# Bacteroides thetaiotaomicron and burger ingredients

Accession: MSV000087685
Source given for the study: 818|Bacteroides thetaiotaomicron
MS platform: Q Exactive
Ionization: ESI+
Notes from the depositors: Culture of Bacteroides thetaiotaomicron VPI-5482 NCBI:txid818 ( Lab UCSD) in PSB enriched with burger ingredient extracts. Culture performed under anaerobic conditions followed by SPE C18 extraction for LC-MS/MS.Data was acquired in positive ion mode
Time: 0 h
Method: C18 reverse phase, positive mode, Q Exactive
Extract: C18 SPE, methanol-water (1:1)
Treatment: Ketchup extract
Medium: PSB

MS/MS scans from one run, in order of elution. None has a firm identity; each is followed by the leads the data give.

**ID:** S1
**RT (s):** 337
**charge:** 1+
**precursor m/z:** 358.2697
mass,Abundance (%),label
70.0655,7,C4H8N+
72.0812,3,
86.0966,100,C5H12N+
116.0708,2,
156.0811,13,C11H10N+
199.1807,59,C11H23N2O+
227.1756,21,C12H23N2O2+
229.0975,7,
245.1867,4,C12H25N2O3+
285.1235,5,
Annotation: Ion C18H36N3O4+, likely [M+H]+ of C18H35N3O4; structure open.
Ranked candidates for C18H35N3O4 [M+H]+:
Leu-leu-leu, CC(C)CC(N)C(=O)NC(CC(C)C)C(=O)NC(CC(C)C)C(=O)O (0.15)
Ile-Ile-Ile, CCC(C)C(N)C(=O)NC(C(=O)NC(C(=O)O)C(C)CC)C(C)CC (0.04)
other (0.81)

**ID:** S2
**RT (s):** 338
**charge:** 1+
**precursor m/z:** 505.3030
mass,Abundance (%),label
70.0655,64,C4H8N+
86.0966,9,C5H12N+
136.0758,15,C8H10NO+
183.1494,4,
229.1550,100,C11H21N2O3+
249.1600,8,C14H21N2O2+
Annotation: Tentatively CCC(C)C(NC(=O)C1CCCN1C(=O)C(NC(=O)C(N)Cc1ccc(O)cc1)C(C)CC)C(=O)O or a related isomer (C26H40N4O6, [M+H]+).

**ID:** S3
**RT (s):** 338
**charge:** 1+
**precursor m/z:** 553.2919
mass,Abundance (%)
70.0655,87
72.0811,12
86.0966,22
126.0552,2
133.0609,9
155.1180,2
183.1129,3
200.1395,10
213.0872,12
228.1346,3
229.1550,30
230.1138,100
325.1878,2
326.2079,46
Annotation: Low-mass fragments fit 86.0966 C5H12N+, 72.0811 C4H10N+, 70.0655 C4H8N+. Often a marker: 86.0966 (leucine or isoleucine immonium), 70.0655 (proline immonium); isomers are possible.

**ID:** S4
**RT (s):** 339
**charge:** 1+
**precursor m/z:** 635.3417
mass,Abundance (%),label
70.0655,100,C4H8N+
72.0814,2,
86.0966,24,C5H12N+
98.0601,4,C5H8NO+
120.0813,3,
126.0554,5,C6H8NO2+
136.0757,2,
171.0772,4,
183.1495,5,C10H19N2O+
195.1138,4,
199.1075,4,C9H15N2O3+
211.1452,4,
213.0881,3,
217.1186,35,C9H17N2O4+
296.1615,5,C14H22N3O4+
314.1713,61,C14H24N3O5+
391.2355,3,
427.2553,3,
Annotation: Ion C30H47N6O9+, likely [M+H]+ of C30H46N6O9; structure open.
Ranked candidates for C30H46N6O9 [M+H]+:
CC(C)CC(NC(=O)C1CCCN1C(=O)C1CCC(=O)N1)C(=O)N1CCCC1C(=O)N1CCCC1C(=O)NC(C(=O)O)C(C)O (in silico) (0.12)
other (0.88)

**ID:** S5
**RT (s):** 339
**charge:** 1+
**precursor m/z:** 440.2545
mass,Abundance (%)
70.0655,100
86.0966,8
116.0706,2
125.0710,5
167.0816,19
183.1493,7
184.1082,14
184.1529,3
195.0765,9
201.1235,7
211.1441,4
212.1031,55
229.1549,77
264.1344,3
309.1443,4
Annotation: Low-mass fragments fit 167.0816 C8H11N2O2+, 125.0710 C6H9N2O+, 86.0966 C5H12N+, 70.0655 C4H8N+. Often a marker: 70.0655 (proline immonium); isomers are possible. Ranked ion formulas (unconfirmed): C25H34N3O4+ (88% of fragment height).

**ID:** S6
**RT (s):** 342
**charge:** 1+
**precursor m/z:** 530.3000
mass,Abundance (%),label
70.0655,100,C4H8N+
72.0812,9,C4H10N+
86.0966,23,C5H12N+
116.0705,6,C5H10NO2+
120.0809,19,C8H10N+
127.0867,20,C6H11N2O+
136.0759,2,
143.1183,3,
155.0817,24,C7H11N2O2+
157.1338,3,
171.1134,2,
183.1493,8,C10H19N2O+
211.1438,2,
217.1337,15,C13H17N2O+
229.1549,38,C11H21N2O3+
245.1288,6,C14H17N2O2+
268.1650,2,
286.1761,12,C13H24N3O4+
383.2303,6,C18H31N4O5+
530.2961,5,precursor
Annotation: Tentatively CCC(C)C(NC(=O)C1CCCN1C(=O)CNC(=O)C1CCCN1C(=O)C(N)Cc1ccccc1)C(=O)O or a related isomer (C27H39N5O6, [M+H]+). Class: Polypeptides.
Ranked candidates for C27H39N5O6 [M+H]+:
CCC(C)C(NC(=O)C1CCCN1C(=O)CNC(=O)C1CCCN1C(=O)C(N)Cc1ccccc1)C(=O)O (0.40)
CC(C)CC(NC(=O)C1CCCN1C(=O)CNC(=O)C1CCCN1C(=O)C(N)Cc1ccccc1)C(=O)O (in silico) (0.04)
other (0.56)

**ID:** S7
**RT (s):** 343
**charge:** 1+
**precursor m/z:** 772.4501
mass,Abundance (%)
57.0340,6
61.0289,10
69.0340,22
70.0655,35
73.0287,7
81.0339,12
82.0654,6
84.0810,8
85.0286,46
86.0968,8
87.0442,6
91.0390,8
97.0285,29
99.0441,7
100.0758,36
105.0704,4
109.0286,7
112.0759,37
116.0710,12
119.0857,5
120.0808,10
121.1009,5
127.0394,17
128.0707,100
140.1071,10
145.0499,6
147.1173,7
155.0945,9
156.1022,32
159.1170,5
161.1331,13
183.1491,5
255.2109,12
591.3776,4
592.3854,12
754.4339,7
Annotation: Neutral losses: C6H12O6 to 592.3854. Low-mass fragments fit 161.1331 C12H17+, 156.1022 C8H14NO2+, 147.1173 C11H15+, 145.0499 C6H9O4+, 140.1071 C8H14NO+, 128.0707 C6H10NO2+, 127.0394 C6H7O3+, 120.0808 C8H10N+, 116.0710 C5H10NO2+, 112.0759 C6H10NO+, 109.0286 C6H5O2+, 100.0758 C5H10NO+, 99.0441 C5H7O2+, 97.0285 C5H5O2+, 91.0390 C3H7O3+, 87.0442 C4H7O2+, 86.0968 C5H12N+, 85.0286 C4H5O2+, 84.0810 C5H10N+, 82.0654 C5H8N+, 81.0339 C5H5O+, 73.0287 C3H5O2+, 70.0655 C4H8N+, 69.0340 C4H5O+, 61.0289 C2H5O2+, 57.0340 C3H5O+. Often a marker: 70.0655 (proline immonium); isomers are possible.

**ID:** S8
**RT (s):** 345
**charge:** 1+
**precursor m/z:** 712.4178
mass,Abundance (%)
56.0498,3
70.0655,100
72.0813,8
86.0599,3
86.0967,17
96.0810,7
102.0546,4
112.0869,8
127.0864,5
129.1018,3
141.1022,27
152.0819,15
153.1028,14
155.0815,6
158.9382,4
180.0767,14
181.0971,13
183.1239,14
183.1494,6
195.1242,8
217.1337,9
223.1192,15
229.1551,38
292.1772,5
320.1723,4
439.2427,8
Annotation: Low-mass fragments fit 155.0815 C7H11N2O2+, 153.1028 C8H13N2O+, 152.0819 C7H10N3O+, 141.1022 C7H13N2O+, 112.0869 C5H10N3+, 96.0810 C6H10N+, 86.0967 C5H12N+, 72.0813 C4H10N+, 70.0655 C4H8N+. Often a marker: 86.0967 (leucine or isoleucine immonium), 70.0655 (proline immonium); isomers are possible.

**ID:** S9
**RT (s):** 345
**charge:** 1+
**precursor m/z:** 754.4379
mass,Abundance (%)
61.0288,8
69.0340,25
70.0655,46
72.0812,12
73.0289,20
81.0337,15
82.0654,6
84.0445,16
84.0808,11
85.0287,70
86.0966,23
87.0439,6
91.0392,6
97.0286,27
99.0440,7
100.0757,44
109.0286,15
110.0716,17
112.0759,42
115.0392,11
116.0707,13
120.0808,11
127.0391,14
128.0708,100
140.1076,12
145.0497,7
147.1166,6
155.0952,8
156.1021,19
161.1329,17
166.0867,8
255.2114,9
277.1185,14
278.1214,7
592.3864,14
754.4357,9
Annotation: Neutral losses: C6H10O5 to 592.3864. Ranked ion formulas (unconfirmed): C39H64NO13+ (92% of fragment height). Assuming C39H64NO13+: assigned ions: 592.3864 C33H54NO8+, 255.2114 C19H27+, 166.0867 C9H12NO2+, 161.1329 C12H17+, 156.1021 C8H14NO2+, 147.1166 C11H15+, 145.0497 C6H9O4+, 127.0391 C6H7O3+, 115.0392 C5H7O3+, 109.0286 C6H5O2+, 99.0440 C5H7O2+, 97.0286 C5H5O2+, 91.0392 C3H7O3+, 87.0439 C4H7O2+, 85.0287 C4H5O2+, 81.0337 C5H5O+, 73.0289 C3H5O2+, 69.0340 C4H5O+, 61.0288 C2H5O2+.

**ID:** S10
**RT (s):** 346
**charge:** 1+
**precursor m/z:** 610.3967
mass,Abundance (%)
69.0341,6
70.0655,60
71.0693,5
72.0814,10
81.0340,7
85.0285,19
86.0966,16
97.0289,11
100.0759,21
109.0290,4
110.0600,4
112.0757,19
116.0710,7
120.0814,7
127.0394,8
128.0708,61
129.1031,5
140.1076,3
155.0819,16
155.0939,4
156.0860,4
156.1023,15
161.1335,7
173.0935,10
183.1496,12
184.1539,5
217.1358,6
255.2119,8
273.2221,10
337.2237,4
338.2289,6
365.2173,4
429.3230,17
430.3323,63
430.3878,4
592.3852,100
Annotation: Neutral losses: H2O to 592.3852, C6H12O6 to 430.3323. Ranked ion formulas (unconfirmed): C33H56NO9+ (88% of fragment height); C34H52N5O5+ (96% of fragment height). Assuming C33H56NO9+: fragment formulas: 592.3852 C33H54NO8+, 430.3323 C27H44NO3+, 429.3230 C24H45O6+, 337.2237 C16H33O7+, 273.2221 C19H29O+, 255.2119 C19H27+, 161.1335 C12H17+, 156.1023 C8H14NO2+, 128.0708 C6H10NO2+, 127.0394 C6H7O3+, 120.0814 C8H10N+, 116.0710 C5H10NO2+, 112.0757 C6H10NO+, 100.0759 C5H10NO+, 97.0289 C5H5O2+, 86.0966 C5H12N+, 85.0285 C4H5O2+, 81.0340 C5H5O+, 72.0814 C4H10N+, 70.0655 C4H8N+, 69.0341 C4H5O+.

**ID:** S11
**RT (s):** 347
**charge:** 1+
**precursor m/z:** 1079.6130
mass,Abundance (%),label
70.0655,100,C4H8N+
74.0604,3,
84.0448,4,C4H6NO+
86.0966,80,C5H12N+
98.0602,24,C5H8NO+
101.0711,4,C4H9N2O+
126.0552,21,C6H8NO2+
126.0913,16,C7H12NO+
141.1025,4,
153.1021,4,
155.1187,10,C8H15N2O+
167.1180,15,C9H15N2O+
171.1135,4,C8H15N2O2+
181.0984,4,
183.1134,10,C9H15N2O2+
183.1492,22,C10H19N2O+
193.1351,3,
195.1128,17,C10H15N2O2+
199.1085,5,C9H15N2O3+
200.1396,71,C9H18N3O2+
211.1443,18,C11H19N2O2+
212.1031,5,C9H14N3O3+
213.0879,5,
215.1394,40,C10H19N2O3+
228.1350,14,C10H18N3O3+
230.1138,11,C9H16N3O4+
266.1509,4,C13H20N3O3+
280.2038,8,
294.1830,9,
308.1970,29,C16H26N3O3+
312.1942,5,C16H22N7+
316.1882,3,
325.1895,7,C16H21N8+
365.2202,4,
391.2352,5,
409.2483,7,C25H33N2O3+
Annotation: Tentatively CCC(C)C(NC(=O)C(N)CC(N)=O)C(=O)N1CCCC1C(=O)N1CCCC1C(=O)NC(CC(C)C)C(=O)NC(C(=O)NC(CCC(N)=O)C(=O)NC(C(=O)N1CCCC1C(=O)NC(C(=O)O)C(C)C)C(C)O)C(C)O or a related isomer (C49H82N12O15, [M+H]+).
Ranked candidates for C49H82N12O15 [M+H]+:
CCC(C)C(NC(=O)C(N)CC(N)=O)C(=O)N1CCCC1C(=O)N1CCCC1C(=O)NC(CC(C)C)C(=O)NC(C(=O)NC(CCC(N)=O)C(=O)NC(C(=O)N1CCCC1C(=O)NC(C(=O)O)C(C)C)C(C)O)C(C)O (0.25)
other (0.75)

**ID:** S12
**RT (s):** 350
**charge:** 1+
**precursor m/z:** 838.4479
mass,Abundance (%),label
70.0655,100,C4H8N+
86.0606,5,C4H8NO+
86.0966,9,C5H12N+
91.8913,7,
120.0807,7,C8H10N+
127.0872,8,C6H11N2O+
155.0817,47,C7H11N2O2+
155.1227,3,
168.0642,3,
183.0760,5,C8H11N2O3+
183.1494,49,C10H19N2O+
217.1338,17,C13H17N2O+
230.1136,28,C9H16N3O4+
240.1715,5,C12H22N3O2+
245.1296,6,C14H17N2O2+
252.1347,15,C12H18N3O3+
287.9130,3,
337.2227,29,C16H33O7+
361.8289,4,
365.2189,9,
436.0926,5,C25H14N3O5+
652.7736,4,
Annotation: Tentatively CCC(C)C(NC(=O)C1CCCN1C(=O)CNC(=O)C1CCCN1C(=O)C(Cc1ccccc1)NC(=O)C1CCCN1)C(=O)N1CCCC1C(=O)NC(CC(N)=O)C(=O)O or a related isomer (C41H59N9O10, [M+H]+). Class: Peptidomimetics.
Ranked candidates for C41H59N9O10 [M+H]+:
CCC(C)C(NC(=O)C1CCCN1C(=O)CNC(=O)C1CCCN1C(=O)C(Cc1ccccc1)NC(=O)C1CCCN1)C(=O)N1CCCC1C(=O)NC(CC(N)=O)C(=O)O (0.42)
CC(C)CC(NC(=O)C1CCCN1C(=O)CNC(=O)C1CCCN1C(=O)C(Cc1ccccc1)NC(=O)C1CCCN1)C(=O)N1CCCC1C(=O)NC(CC(N)=O)C(=O)O (in silico) (0.03)
other (0.55)

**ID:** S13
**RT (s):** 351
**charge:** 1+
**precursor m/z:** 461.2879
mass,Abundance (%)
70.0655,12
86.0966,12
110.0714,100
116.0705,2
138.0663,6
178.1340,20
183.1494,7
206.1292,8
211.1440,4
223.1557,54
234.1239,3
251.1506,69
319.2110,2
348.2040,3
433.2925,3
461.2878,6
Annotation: Low-mass fragments fit 138.0663 C6H8N3O+, 110.0714 C5H8N3+, 86.0966 C5H12N+, 70.0655 C4H8N+. Often a marker: 110.0714 (histidine immonium); isomers are possible. Ranked ion formulas (unconfirmed): C23H37N6O4+ (97% of fragment height).

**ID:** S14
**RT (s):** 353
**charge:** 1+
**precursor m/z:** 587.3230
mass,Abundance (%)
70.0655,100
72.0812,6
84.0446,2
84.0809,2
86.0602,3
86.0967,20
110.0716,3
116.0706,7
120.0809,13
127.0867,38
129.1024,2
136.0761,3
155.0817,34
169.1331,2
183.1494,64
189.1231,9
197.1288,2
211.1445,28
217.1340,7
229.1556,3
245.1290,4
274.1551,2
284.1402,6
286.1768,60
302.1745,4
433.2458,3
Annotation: Low-mass fragments fit 155.0817 C7H11N2O2+, 127.0867 C6H11N2O+, 120.0809 C8H10N+, 116.0706 C5H10NO2+, 86.0967 C5H12N+, 72.0812 C4H10N+, 70.0655 C4H8N+. Often a marker: 86.0967 (leucine or isoleucine immonium), 70.0655 (proline immonium); isomers are possible. Ranked ion formulas (unconfirmed): C26H47N6O7S+ (100% of fragment height).

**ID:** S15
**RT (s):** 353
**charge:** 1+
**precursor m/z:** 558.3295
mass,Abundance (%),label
70.0655,87,C4H8N+
72.0811,12,C4H10N+
86.0966,4,
98.0602,8,C5H8NO+
120.0810,3,
126.0551,9,C6H8NO2+
136.0758,4,C8H10NO+
166.0865,3,
167.1180,3,
169.1341,2,
171.1494,9,C9H19N2O+
195.1131,6,C10H15N2O2+
199.1443,5,C10H19N2O2+
217.1339,2,
263.1393,67,C14H19N2O3+
360.1923,100,C19H26N3O4+
Annotation: [M+H]+ of C29H43N5O6; probably CC(C)C(N)C(=O)NC(C(=O)N1CCCC1C(=O)N1CCCC1C(=O)NC(Cc1ccccc1)C(=O)O)C(C)C or a near isomer. Class: Polypeptides.
Ranked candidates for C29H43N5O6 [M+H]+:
CC(C)C(N)C(=O)NC(C(=O)N1CCCC1C(=O)N1CCCC1C(=O)NC(Cc1ccccc1)C(=O)O)C(C)C (0.78)
other (0.22)

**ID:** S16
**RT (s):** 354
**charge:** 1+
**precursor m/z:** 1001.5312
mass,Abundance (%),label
70.0655,75,C4H8N+
72.0812,37,C4H10N+
84.0447,7,C4H6NO+
86.0967,17,C5H12N+
101.0710,7,C4H9N2O+
127.0866,9,C6H11N2O+
129.0660,2,
136.0759,100,C8H10NO+
147.0440,4,C9H7O2+
155.0817,12,C7H11N2O2+
164.0710,3,
169.1337,80,C9H17N2O+
181.0974,30,C9H13N2O2+
193.0970,4,
197.1286,49,C10H17N2O2+
199.1077,3,
209.0922,7,C10H13N2O3+
215.1395,42,C10H19N2O3+
227.1028,4,C10H15N2O4+
230.1128,3,
240.0985,3,
241.0816,3,
249.1606,2,
254.1510,2,
258.0795,2,
258.1086,7,C10H16N3O5+
272.1612,8,
275.1032,9,C14H15N2O4+
280.1639,7,C10H18N9O+
292.1295,25,C14H18N3O4+
310.2137,8,C16H28N3O3+
338.1356,3,
339.2372,3,
355.1646,2,
367.2385,3,
421.1737,3,
Annotation: [M+H]+ of C47H72N10O14; probably CC(C)CC(NC(=O)C(NC(=O)C1CCCN1C(=O)C(CCC(=O)O)NC(=O)C(CCC(N)=O)NC(=O)C(N)Cc1ccc(O)cc1)C(C)C)C(=O)NCC(=O)N1CCCC1C(=O)NC(C(=O)O)C(C)C or a near isomer. Class: Carboxylic acids and derivatives.
Ranked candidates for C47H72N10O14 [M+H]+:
CC(C)CC(NC(=O)C(NC(=O)C1CCCN1C(=O)C(CCC(=O)O)NC(=O)C(CCC(N)=O)NC(=O)C(N)Cc1ccc(O)cc1)C(C)C)C(=O)NCC(=O)N1CCCC1C(=O)NC(C(=O)O)C(C)C (0.74)
other (0.26)
